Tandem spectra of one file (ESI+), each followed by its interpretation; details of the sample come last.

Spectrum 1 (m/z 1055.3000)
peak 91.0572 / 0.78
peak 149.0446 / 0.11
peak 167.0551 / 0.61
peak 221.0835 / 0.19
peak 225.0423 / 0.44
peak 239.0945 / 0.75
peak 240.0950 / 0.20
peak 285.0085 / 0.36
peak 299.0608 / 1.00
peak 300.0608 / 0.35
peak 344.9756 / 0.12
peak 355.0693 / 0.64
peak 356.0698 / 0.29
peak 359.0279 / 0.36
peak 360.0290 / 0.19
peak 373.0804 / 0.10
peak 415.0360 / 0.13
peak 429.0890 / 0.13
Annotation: Likely siloxane background ion. Estimated probability 0.95. Eluted at 705 s.

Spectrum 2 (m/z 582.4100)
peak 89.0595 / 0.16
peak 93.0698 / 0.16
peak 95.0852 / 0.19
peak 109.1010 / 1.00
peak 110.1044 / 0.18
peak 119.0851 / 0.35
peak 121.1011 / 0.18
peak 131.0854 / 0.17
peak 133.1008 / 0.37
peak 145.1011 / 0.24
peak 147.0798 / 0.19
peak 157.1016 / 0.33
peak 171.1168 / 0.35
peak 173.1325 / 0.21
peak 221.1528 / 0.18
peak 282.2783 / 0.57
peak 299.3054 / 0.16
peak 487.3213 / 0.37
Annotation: Fragments with one fitting formula: 173.1325 C13H17+, 171.1168 C13H15+, 131.0854 C10H11+, 119.0851 C9H11+, 109.1010 C8H13+, 95.0852 C7H11+, 93.0698 C7H9+, 89.0595 C4H9O2+. Commonly read as 89.0595 (polyethylene glycol unit), though other structures fit. Eluted at 706 s.

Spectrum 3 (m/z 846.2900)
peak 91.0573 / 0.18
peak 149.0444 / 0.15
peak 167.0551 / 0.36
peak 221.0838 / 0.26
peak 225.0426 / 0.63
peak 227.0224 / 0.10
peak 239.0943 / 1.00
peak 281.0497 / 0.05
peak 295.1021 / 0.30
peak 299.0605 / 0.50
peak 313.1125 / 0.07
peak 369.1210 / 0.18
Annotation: Likely siloxane background ion. Estimated probability 0.95. Eluted at 707 s.
